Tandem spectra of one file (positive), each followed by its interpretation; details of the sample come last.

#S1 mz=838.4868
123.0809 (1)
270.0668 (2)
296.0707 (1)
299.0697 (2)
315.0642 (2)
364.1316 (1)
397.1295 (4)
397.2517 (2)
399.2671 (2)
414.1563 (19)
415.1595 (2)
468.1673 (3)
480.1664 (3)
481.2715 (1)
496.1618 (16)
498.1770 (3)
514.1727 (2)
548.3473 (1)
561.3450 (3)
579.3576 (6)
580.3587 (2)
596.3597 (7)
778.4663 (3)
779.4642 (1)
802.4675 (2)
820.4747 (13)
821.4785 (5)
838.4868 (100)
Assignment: Precursor loses 2 H2O to 802.4675, C2H4O2 to 778.4663. By mass alone: 123.0809 C8H11O+. No formula scored well. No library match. Elutes at 444 s.

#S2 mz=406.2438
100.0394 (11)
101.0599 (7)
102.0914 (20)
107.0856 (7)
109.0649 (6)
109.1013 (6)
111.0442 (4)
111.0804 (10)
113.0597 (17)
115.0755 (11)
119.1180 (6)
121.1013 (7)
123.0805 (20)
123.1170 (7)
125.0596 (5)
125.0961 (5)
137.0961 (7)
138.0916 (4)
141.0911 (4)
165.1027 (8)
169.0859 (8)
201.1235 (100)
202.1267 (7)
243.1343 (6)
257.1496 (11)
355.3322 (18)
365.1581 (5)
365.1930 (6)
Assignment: Ion formula probably C19H36NO8+. This scan alone may not settle the call. Some main peaks are unassigned, so the spectrum may be mixed. Elutes at 444 s.

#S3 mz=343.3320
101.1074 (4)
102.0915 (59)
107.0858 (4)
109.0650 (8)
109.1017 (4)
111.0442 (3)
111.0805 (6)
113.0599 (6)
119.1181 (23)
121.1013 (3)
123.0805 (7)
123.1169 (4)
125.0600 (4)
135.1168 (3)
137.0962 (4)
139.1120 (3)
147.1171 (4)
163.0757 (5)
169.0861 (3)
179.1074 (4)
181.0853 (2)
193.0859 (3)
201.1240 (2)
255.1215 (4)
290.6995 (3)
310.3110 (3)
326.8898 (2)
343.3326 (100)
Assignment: Ion C20H43N2O2+, likely [M+H]+ of C20H42N2O2; structure open. Elutes at 446 s.
Peak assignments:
101.1074 = C5H13N2+
102.0915 = C5H12NO+
107.0858 = C8H11+
109.0650 = C7H9O+
109.1017 = C8H13+
111.0442 = C6H7O2+
111.0805 = C7H11O+
113.0599 = C6H9O2+
119.1181 = C5H15N2O+
121.1013 = C9H13+
123.0805 = C8H11O+
123.1169 = C9H15+
125.0600 = C7H9O2+
135.1168 = C10H15+
137.0962 = C9H13O+
139.1120 = C9H15O+
147.1171 = C11H15+
343.3326 = precursor

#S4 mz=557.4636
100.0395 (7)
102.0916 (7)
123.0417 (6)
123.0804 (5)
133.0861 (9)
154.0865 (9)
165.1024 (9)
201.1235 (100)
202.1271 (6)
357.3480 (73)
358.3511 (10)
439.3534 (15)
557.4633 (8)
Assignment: By mass alone: 165.1024 C9H13N2O+, 154.0865 C8H12NO2+, 133.0861 C6H13O3+, 123.0804 C8H11O+, 102.0916 C5H12NO+, 100.0395 C4H6NO2+. No formula scored well. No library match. Elutes at 455 s.

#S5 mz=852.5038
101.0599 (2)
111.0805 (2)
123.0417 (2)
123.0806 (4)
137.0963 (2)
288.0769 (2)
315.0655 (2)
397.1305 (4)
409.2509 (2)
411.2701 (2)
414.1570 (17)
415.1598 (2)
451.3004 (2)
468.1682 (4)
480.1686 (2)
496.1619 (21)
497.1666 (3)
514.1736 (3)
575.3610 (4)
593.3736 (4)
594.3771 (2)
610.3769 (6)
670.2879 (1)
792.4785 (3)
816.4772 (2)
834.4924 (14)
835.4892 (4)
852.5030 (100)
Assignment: Precursor loses H2O to 834.4924. By mass alone: 137.0963 C9H13O+, 123.0806 C8H11O+, 111.0805 C7H11O+, 101.0599 C5H9O2+. No formula scored well. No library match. Elutes at 457 s.

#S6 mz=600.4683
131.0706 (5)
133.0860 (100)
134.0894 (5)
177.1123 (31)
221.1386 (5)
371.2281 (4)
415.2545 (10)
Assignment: Likely Polidocanol, CCCCCCCCCCCCOCCOCCOCCOCCOCCOCCOCCOCCOCCO or a close isomer (C30H62O10, [M+NH4]+). Elutes at 466 s.
Ranked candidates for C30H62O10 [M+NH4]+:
Polidocanol, CCCCCCCCCCCCOCCOCCOCCOCCOCCOCCOCCOCCOCCO: 0.76
other: 0.24
Peak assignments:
131.0706 = C6H11O3+
133.0860 = C6H13O3+
177.1123 = C8H17O4+
221.1386 = C10H21O5+
371.2281 = C16H35O9+
415.2545 = C18H39O10+

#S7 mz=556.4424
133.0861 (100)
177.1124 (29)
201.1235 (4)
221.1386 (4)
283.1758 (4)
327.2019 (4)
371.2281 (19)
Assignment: Tentatively Octaethylene glycol monododecyl ether, CCCCCCCCCCCCOCCOCCOCCOCCOCCOCCOCCOCCO or a related isomer (C28H58O9, [M+NH4]+). Elutes at 467 s.
Ranked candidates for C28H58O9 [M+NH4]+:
Octaethylene glycol monododecyl ether, CCCCCCCCCCCCOCCOCCOCCOCCOCCOCCOCCOCCO: 0.68
other: 0.32
Peak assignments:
133.0861 = C6H13O3+
177.1124 = C8H17O4+
221.1386 = C10H21O5+
283.1758 = C12H27O7+
327.2019 = C14H31O8+
371.2281 = C16H35O9+

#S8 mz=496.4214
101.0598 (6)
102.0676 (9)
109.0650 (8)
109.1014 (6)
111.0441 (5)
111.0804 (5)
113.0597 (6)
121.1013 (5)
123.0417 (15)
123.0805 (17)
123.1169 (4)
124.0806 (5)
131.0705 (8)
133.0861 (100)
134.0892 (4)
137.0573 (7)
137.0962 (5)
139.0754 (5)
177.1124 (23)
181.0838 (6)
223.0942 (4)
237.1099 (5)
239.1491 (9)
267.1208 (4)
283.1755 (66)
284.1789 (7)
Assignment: Ion formula probably C26H58NO7+. This scan alone may not settle the call. Elutes at 469 s.
Ranked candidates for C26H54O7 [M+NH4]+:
3,6,9,12,15,18-Hexaoxadotriacontan-1-ol, CCCCCCCCCCCCCCOCCOCCOCCOCCOCCOCCO: 0.24
other: 0.76
Peak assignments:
101.0598 = C5H9O2+
109.0650 = C7H9O+
109.1014 = C8H13+
111.0441 = C6H7O2+
111.0804 = C7H11O+
113.0597 = C6H9O2+
121.1013 = C9H13+
123.0805 = C8H11O+
123.1169 = C9H15+
131.0705 = C6H11O3+
137.0962 = C9H13O+
139.0754 = C8H11O2+
239.1491 = C10H23O6+
283.1755 = C12H27O7+

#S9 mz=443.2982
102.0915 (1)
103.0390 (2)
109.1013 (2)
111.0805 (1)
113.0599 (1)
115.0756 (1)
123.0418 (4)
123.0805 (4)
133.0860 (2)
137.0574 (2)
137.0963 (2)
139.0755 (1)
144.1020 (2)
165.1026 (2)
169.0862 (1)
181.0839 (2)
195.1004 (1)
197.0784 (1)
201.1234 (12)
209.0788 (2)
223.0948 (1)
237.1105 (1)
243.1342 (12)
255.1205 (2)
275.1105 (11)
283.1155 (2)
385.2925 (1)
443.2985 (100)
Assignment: Ion C22H44NaO7+, likely [M+Na]+ of C22H44O7; structure open. This ion alone may not settle the call. Elutes at 470 s.
Peak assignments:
103.0390 = C4H7O3+
109.1013 = C8H13+
111.0805 = C7H11O+
113.0599 = C6H9O2+
115.0756 = C6H11O2+
123.0418 = C5H8NaO2+
123.0805 = C8H11O+
133.0860 = C6H13O3+
137.0574 = C6H10NaO2+
137.0963 = C9H13O+
139.0755 = C8H11O2+
169.0862 = C9H13O3+
181.0839 = C8H14NaO3+
195.1004 = C9H16NaO3+
197.0784 = C8H14NaO4+
255.1205 = C11H20NaO5+
275.1105 = C10H20NaO7+
385.2925 = C20H42NaO5+ (C2H2O2 lost)
443.2985 = precursor

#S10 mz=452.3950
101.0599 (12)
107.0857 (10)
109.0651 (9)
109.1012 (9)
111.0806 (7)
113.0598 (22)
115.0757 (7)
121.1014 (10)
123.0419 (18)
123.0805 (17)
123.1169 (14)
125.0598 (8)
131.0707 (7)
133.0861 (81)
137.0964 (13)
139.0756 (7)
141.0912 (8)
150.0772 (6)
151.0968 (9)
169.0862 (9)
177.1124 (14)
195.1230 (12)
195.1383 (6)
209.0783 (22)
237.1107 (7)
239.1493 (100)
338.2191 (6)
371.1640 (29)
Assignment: Ion formula probably C24H54NO6+. Elutes at 470 s.
Ranked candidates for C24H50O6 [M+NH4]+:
CCCCCCCCCCCCCCOCCOCCOCCOCCOCCO: 0.30
CCCCCCCCCCCCC(C)OCCOCCOCCOCCOCCO (in silico): 0.05
other: 0.65
Peak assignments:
101.0599 = C5H9O2+
107.0857 = C8H11+
109.0651 = C7H9O+
109.1012 = C8H13+
111.0806 = C7H11O+
113.0598 = C6H9O2+
115.0757 = C6H11O2+
121.1014 = C9H13+
123.0805 = C8H11O+
123.1169 = C9H15+
125.0598 = C7H9O2+
131.0707 = C6H11O3+
137.0964 = C9H13O+
139.0756 = C8H11O2+
141.0912 = C8H13O2+
150.0772 = C5H12NO4+
151.0968 = C6H15O4+
169.0862 = C9H13O3+
195.1230 = C8H19O5+
195.1383 = C12H19O2+
239.1493 = C10H23O6+

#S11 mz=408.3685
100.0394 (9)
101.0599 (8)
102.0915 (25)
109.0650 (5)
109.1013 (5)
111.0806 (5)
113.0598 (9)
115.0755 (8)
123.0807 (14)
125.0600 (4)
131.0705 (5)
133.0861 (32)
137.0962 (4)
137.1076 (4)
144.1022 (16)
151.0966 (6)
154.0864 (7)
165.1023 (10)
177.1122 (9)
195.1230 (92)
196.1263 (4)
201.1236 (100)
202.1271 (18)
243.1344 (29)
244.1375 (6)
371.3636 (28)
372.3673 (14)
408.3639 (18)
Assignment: Ion formula probably C22H50NO5+. This scan alone may not settle the call. Elutes at 471 s.

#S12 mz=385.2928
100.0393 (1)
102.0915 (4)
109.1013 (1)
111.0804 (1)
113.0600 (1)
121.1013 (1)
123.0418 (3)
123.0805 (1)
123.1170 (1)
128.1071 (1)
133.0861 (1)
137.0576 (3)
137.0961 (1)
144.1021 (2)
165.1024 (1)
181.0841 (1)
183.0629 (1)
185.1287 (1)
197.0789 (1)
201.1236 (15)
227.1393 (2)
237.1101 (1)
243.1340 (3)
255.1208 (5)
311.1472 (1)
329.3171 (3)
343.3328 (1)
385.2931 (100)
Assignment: By mass alone: 165.1024 C9H13N2O+, 144.1021 C7H14NO2+, 137.0961 C9H13O+, 133.0861 C6H13O3+, 128.1071 C7H14NO+, 123.1170 C9H15+, 123.0805 C8H11O+, 121.1013 C9H13+, 113.0600 C6H9O2+, 111.0804 C7H11O+, 109.1013 C8H13+, 102.0915 C5H12NO+, 100.0393 C4H6NO2+. No formula scored well. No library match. Elutes at 471 s.

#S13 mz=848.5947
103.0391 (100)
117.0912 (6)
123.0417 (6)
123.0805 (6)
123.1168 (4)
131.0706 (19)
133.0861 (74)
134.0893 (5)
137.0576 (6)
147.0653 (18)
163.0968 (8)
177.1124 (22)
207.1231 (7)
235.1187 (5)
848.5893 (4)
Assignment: Ion formula probably C41H86NO16+. Elutes at 475 s.
Ranked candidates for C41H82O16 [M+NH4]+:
CCCCCCCCCCCCCOCCOCCOCCOCCOCCOCCOCCOCCOCCOCCOCCOCCOCCOCC(=O)O (in silico): 0.05
CCCCCCCCCOCCOCCOCCOCCOCCOCCOCCOCCOCCOCCOCCOCCOCCOCC(=O)OC(C)(C)C (in silico): 0.05
CCCCCCCCCCCCCOC(=O)COCCOCCOCCOCCOCCOCCOCCOCCOCCOCCOCCOCCOCCO (in silico): 0.03
other: 0.87
Peak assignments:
103.0391 = C4H7O3+
117.0912 = C6H13O2+
123.0805 = C8H11O+
123.1168 = C9H15+
131.0706 = C6H11O3+
133.0861 = C6H13O3+
147.0653 = C6H11O4+
163.0968 = C7H15O4+
177.1124 = C8H17O4+
207.1231 = C9H19O5+
235.1187 = C10H19O6+
848.5893 = precursor

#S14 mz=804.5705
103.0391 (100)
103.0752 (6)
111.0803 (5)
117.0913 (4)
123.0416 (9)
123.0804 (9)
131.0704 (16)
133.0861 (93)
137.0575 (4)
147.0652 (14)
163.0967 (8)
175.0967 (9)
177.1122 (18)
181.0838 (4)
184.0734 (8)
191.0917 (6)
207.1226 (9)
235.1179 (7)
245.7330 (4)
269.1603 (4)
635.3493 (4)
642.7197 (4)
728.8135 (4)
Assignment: Ion C39H82NO15+, likely [M+NH4]+ of C39H78O15; structure open. Elutes at 476 s.
Ranked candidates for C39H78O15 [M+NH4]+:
CCCCCCCCCCCCCOCCOCCOCCOCCOCCOCCOCCOCCOCCOCCOCCOCCOCC(=O)O: 0.10
CCCCCCCCCOCCOCCOCCOCCOCCOCCOCCOCCOCCOCCOCCOCCOCC(=O)OC(C)(C)C (in silico): 0.03
other: 0.87
Peak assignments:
103.0391 = C4H7O3+
103.0752 = C5H11O2+
111.0803 = C7H11O+
117.0913 = C6H13O2+
123.0804 = C8H11O+
131.0704 = C6H11O3+
133.0861 = C6H13O3+
147.0652 = C6H11O4+
163.0967 = C7H15O4+
175.0967 = C8H15O4+
177.1122 = C8H17O4+
191.0917 = C8H15O5+
207.1226 = C9H19O5+
235.1179 = C10H19O6+
269.1603 = C11H25O7+

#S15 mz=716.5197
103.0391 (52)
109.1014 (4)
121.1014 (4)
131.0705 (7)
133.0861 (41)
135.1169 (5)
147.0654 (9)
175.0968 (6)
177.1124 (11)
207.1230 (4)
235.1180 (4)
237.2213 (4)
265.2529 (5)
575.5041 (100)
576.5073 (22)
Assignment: By mass alone: 147.0654 C6H11O4+, 135.1169 C10H15+, 133.0861 C6H13O3+, 131.0705 C6H11O3+, 103.0391 C4H7O3+. No formula scored well. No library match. Elutes at 477 s.

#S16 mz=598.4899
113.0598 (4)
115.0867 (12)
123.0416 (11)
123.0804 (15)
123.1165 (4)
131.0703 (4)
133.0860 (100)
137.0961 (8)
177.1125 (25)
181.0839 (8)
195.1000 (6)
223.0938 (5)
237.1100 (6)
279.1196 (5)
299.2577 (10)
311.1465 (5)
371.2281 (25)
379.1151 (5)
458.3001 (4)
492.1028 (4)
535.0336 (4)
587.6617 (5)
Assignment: Ion formula probably C31H68NO9+. Elutes at 482 s.
Ranked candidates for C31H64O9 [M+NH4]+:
CCCCCCCCCCCCCCCOCCOCCOCCOCCOCCOCCOCCOCCO: 0.35
other: 0.65
Peak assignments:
113.0598 = C6H9O2+
123.0804 = C8H11O+
123.1165 = C9H15+
131.0703 = C6H11O3+
137.0961 = C9H13O+
299.2577 = C18H35O3+
371.2281 = C16H35O9+

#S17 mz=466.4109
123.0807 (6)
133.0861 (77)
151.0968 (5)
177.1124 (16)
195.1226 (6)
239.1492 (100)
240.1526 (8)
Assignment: Ion formula probably C25H56NO6+. Elutes at 484 s.
Ranked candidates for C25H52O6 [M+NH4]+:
CCCCCCCCCCCCCCCOCCOCCOCCOCCOCCO: 0.22
CCCCCCCCCCCCCC(C)OCCOCCOCCOCCOCCO (in silico): 0.03
other: 0.75
Peak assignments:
123.0807 = C8H11O+
151.0968 = C6H15O4+
195.1226 = C8H19O5+
239.1492 = C10H23O6+

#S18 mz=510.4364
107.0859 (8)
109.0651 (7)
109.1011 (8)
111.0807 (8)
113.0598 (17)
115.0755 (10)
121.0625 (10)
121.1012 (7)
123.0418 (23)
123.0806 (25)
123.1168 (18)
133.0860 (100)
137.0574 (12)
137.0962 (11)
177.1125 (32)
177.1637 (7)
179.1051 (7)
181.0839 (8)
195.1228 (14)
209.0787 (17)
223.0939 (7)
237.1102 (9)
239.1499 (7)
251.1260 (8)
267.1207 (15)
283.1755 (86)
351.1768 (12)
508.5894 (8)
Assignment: Ion C27H60NO7+, likely [M+NH4]+ of C27H56O7; structure open. Elutes at 485 s.
Ranked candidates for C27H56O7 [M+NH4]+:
CCCCCCCCCCCCCCCOCCOCCOCCOCCOCCOCCO: 0.33
CCCCCCCCCCCCCC(C)OCCOCCOCCOCCOCCOCCO (in silico): 0.06
other: 0.61
Peak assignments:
107.0859 = C8H11+
109.0651 = C7H9O+
109.1011 = C8H13+
111.0807 = C7H11O+
113.0598 = C6H9O2+
115.0755 = C6H11O2+
121.1012 = C9H13+
123.0806 = C8H11O+
123.1168 = C9H15+
137.0962 = C9H13O+
177.1637 = C13H21+
195.1228 = C8H19O5+
239.1499 = C10H23O6+
283.1755 = C12H27O7+

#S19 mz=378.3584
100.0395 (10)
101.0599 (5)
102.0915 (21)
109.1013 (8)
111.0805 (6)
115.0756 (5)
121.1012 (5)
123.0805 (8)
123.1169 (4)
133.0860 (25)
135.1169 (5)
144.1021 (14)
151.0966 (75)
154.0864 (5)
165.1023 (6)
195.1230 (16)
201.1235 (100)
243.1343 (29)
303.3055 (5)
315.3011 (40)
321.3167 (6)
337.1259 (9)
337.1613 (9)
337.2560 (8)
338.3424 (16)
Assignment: Ion formula probably C21H48NO4+. This scan alone may not settle the call. Some main peaks are unassigned, so the spectrum may be mixed. Elutes at 486 s.

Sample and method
Organism: Flavobacterium sp. FV08
Instrument: Q Exactive
Study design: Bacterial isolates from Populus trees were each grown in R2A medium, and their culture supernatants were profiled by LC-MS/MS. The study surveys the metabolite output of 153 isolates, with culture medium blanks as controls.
Sample: strain: Flavobacterium sp. FV08; medium: R2A; extract: methanol-water (1:1); material: culture supernatant; method: C18 reverse phase, positive mode, Q Exactive
Dataset: Populus trees 153 microbial isolates
Keywords: Populus tree, Plant-microbiome
